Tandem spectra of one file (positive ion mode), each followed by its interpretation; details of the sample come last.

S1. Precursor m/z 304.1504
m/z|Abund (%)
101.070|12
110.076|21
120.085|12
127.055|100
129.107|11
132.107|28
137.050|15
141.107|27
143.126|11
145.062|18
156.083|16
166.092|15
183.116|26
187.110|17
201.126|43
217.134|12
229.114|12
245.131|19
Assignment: By mass alone: 156.083 C11H10N+, 127.055 C10H7+. It comes off at 0.7 min.

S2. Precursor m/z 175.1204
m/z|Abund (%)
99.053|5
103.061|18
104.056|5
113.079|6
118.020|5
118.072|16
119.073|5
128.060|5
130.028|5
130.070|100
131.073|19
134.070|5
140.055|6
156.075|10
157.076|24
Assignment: Best ion formula, uncertain: C9H16N2Na+. Much of the strong signal is not assigned to this ion. It comes off at 0.8 min.

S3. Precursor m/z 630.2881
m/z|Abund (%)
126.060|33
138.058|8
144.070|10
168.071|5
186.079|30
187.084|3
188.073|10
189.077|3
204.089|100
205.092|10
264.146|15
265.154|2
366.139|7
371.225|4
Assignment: Best ion formula, uncertain: C33H44NO11+. It comes off at 0.9 min.
Assigned peaks: 204.089 C8H14NO5+; 264.146 C11H22NO6+; 366.139 C14H24NO10+; 371.225 C23H31O4+

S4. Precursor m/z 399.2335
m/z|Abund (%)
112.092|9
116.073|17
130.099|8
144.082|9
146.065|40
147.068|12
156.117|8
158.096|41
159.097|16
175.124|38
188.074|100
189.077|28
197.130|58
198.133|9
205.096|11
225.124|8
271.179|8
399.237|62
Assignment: Best ion formula, uncertain: C17H31N6O5+. It comes off at 0.9 min.

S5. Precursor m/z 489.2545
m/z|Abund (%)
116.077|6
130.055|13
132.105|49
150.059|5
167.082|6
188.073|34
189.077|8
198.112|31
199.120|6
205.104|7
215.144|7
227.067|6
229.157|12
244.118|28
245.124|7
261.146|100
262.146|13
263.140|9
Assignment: Likely formula C21H36N4O9 ([M+H]+, ion C21H37N4O9+). It comes off at 1.1 min.
Assigned peaks: 167.082 C8H11N2O2+; 199.120 C8H15N4O2+; 205.104 C16H13+; 215.144 C15H19O+; 227.067 C9H11N2O5+; 229.157 C11H21N2O3+; 244.118 C11H18NO5+; 261.146 C11H21N2O5+; 262.146 C15H20NO3+; 263.140 C14H19N2O3+

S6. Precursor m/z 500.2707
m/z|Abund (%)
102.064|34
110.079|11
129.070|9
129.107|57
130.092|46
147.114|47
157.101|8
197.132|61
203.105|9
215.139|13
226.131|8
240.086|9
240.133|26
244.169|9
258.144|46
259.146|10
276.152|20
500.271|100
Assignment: By mass alone: 129.070 C10H9+. It comes off at 1.2 min.

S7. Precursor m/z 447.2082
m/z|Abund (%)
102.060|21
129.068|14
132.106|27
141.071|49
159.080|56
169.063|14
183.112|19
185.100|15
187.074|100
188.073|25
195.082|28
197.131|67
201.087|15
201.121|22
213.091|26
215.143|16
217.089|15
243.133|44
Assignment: By mass alone: 141.071 C11H9+. It comes off at 1.2 min.

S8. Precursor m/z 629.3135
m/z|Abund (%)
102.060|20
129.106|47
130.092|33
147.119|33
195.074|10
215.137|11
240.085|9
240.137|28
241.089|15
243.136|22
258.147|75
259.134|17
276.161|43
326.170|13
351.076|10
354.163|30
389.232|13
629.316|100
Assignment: Best ion formula, uncertain: C27H45N6O11+. It comes off at 1.5 min.
Assigned peaks: 147.119 C11H15+; 195.074 C4H11N4O5+; 258.147 C11H20N3O4+; 259.134 C16H19O3+; 276.161 C16H22NO3+; 354.163 C11H24N5O8+; 629.316 C27H45N6O11+ precursor

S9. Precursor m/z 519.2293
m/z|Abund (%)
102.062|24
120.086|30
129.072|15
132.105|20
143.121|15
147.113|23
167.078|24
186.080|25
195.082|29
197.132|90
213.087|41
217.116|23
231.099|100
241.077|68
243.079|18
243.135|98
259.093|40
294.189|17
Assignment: By mass alone: 147.113 C6H15N2O2+. It comes off at 1.5 min.

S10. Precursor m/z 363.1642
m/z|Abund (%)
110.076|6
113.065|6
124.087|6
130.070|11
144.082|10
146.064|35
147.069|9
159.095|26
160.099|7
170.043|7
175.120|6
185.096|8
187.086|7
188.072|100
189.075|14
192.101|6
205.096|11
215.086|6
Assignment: Best ion formula, uncertain: C17H23N4O5+. It comes off at 1.8 min.
Ranked candidates for C17H22N4O5 [M+H]+: CC(O)C(NC(=O)CN)C(=O)NC(Cc1c[nH]c2ccccc12)C(=O)O: 0.13; CC(NC(=O)C(N)CO)C(=O)NC(Cc1c[nH]c2ccccc12)C(=O)O: 0.07; CC(N)C(=O)NC(CO)C(=O)NC(Cc1c[nH]c2ccccc12)C(=O)O: 0.05; something else: 0.75
Assigned peaks: 124.087 C6H10N3+; 144.082 C10H10N+; 175.120 C6H15N4O2+ loss of C11H8O3; 188.072 C11H10NO2+ loss of C6H13N3O3

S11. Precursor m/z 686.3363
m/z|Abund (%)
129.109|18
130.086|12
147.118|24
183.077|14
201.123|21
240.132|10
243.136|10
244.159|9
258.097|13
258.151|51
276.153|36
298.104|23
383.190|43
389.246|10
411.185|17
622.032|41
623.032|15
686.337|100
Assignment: By mass alone: 147.118 C11H15+. It comes off at 2.0 min.

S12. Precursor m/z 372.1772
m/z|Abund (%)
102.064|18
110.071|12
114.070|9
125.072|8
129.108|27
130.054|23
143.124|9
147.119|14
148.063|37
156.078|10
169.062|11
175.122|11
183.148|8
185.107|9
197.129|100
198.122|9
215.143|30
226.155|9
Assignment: Best ion formula, uncertain: C16H26N3O7+. A better scan would help confirm this. It comes off at 2.3 min.
Assigned peaks: 110.071 C5H8N3+; 125.072 C6H9N2O+; 147.119 C11H15+; 156.078 C6H10N3O2+; 169.062 C7H9N2O3+; 185.107 C12H13N2+ loss of C4H13NO7; 197.129 C10H17N2O2+ loss of C6H9NO5; 215.143 C15H19O+ loss of CH7N3O6; 226.155 C11H20N3O2+ loss of C5H6O5

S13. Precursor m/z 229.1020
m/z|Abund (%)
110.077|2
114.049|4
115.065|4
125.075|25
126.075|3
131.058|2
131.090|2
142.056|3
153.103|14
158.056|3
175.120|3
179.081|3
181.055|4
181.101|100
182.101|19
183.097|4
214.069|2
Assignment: Composition C10H17N2O2S+; not identified further. It comes off at 2.3 min.

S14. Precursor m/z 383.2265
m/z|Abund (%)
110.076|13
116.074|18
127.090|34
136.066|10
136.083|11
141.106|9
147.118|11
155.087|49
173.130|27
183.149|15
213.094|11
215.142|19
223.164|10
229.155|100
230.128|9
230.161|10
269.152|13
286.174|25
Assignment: Likely formula C18H30N4O5 ([M+H]+, ion C18H31N4O5+). It comes off at 2.3 min.
Ranked candidates for C18H30N4O5 [M+H]+: CCC(C)C(NC(=O)C1CCCN1C(=O)CNC(=O)C1CCCN1)C(=O)O (in silico): 0.06; CC(C)CC(NC(=O)C1CCCN1C(=O)CNC(=O)C1CCCN1)C(=O)O (in silico): 0.05; CCC(C)C(NC(=O)C1CCCN1C(=O)CN)C(=O)N1CCCC1C(=O)O: 0.03; something else: 0.86
Assigned peaks: 147.118 C11H15+; 155.087 C12H11+; 173.130 C8H17N2O2+; 183.149 C10H19N2O+; 215.142 C10H19N2O3+ loss of C8H12N2O2; 229.155 C11H21N2O3+ loss of C7H10N2O2; 269.152 C13H21N2O4+ loss of C5H10N2O

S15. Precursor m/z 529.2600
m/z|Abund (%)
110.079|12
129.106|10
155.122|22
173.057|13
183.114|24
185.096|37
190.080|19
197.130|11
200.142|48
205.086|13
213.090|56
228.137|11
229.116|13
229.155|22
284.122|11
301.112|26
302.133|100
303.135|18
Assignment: Unassigned. It comes off at 2.3 min.

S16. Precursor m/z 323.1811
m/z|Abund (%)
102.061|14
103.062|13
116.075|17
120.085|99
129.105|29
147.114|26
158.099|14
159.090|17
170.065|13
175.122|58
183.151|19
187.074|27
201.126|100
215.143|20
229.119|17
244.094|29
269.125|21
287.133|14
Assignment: No annotation. It comes off at 2.4 min.

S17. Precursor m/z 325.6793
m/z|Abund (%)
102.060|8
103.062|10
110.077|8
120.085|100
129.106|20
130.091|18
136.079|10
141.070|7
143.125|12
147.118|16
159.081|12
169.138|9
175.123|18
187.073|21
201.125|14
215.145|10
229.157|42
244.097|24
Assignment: Not annotated. It comes off at 2.4 min.

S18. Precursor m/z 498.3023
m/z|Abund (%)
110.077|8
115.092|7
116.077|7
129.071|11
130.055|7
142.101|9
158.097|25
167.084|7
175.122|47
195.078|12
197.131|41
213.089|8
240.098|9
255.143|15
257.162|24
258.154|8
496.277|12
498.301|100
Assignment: By mass alone: 158.097 C11H12N+, 129.071 C10H9+. It comes off at 2.5 min.

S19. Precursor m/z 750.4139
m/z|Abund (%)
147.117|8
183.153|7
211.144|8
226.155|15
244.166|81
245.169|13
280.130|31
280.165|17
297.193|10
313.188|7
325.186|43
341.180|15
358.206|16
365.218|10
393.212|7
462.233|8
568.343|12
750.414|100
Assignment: Best ion formula, uncertain: C34H56N9O10+. It comes off at 2.6 min.
Assigned peaks: 147.117 C11H15+; 244.166 C11H22N3O3+; 750.414 C34H56N9O10+ precursor

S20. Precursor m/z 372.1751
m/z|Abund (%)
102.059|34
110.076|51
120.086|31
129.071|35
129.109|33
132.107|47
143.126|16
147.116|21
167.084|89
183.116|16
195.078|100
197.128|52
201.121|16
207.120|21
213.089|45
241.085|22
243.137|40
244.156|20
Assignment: Best ion formula, uncertain: C16H26N3O7+. It comes off at 2.6 min.
Assigned peaks: 129.071 C10H9+; 183.116 C14H15+ loss of C2H11N3O7; 195.078 C9H11N2O3+ loss of C7H15NO4; 197.128 C10H17N2O2+ loss of C6H9NO5; 213.089 C9H13N2O4+ loss of C7H13NO3; 244.156 C12H22NO4+ loss of C4H4N2O3

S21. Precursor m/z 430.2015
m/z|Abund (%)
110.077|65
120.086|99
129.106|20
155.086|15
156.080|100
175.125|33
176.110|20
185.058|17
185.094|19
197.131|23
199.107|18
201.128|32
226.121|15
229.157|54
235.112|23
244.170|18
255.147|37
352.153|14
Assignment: By mass alone: 155.086 C12H11+. It comes off at 2.6 min.

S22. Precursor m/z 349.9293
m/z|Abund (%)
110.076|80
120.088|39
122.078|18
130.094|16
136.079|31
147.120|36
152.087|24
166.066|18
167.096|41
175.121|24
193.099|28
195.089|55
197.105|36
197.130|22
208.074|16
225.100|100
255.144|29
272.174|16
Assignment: Best ion formula, uncertain: C13H8Cl4NO2+. Much of the strong signal is not assigned to this ion. It comes off at 2.7 min.

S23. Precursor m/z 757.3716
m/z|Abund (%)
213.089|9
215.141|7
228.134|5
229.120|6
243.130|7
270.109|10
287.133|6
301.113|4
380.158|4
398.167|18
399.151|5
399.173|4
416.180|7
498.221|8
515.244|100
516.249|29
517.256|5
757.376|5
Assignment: Not annotated. It comes off at 2.7 min.

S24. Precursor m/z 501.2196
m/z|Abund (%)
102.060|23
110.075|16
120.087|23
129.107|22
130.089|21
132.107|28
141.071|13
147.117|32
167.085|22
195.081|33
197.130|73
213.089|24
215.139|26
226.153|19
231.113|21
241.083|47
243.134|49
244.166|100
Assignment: By mass alone: 147.117 C11H15+, 141.071 C11H9+. It comes off at 2.7 min.

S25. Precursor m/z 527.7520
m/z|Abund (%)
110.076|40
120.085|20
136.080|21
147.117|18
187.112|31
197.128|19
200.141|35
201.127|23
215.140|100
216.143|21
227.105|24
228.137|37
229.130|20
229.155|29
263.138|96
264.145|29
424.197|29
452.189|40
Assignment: By mass alone: 147.117 C11H15+. It comes off at 3.0 min.

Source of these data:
Source given for the study: animalia
MS platform: maXis
Preparation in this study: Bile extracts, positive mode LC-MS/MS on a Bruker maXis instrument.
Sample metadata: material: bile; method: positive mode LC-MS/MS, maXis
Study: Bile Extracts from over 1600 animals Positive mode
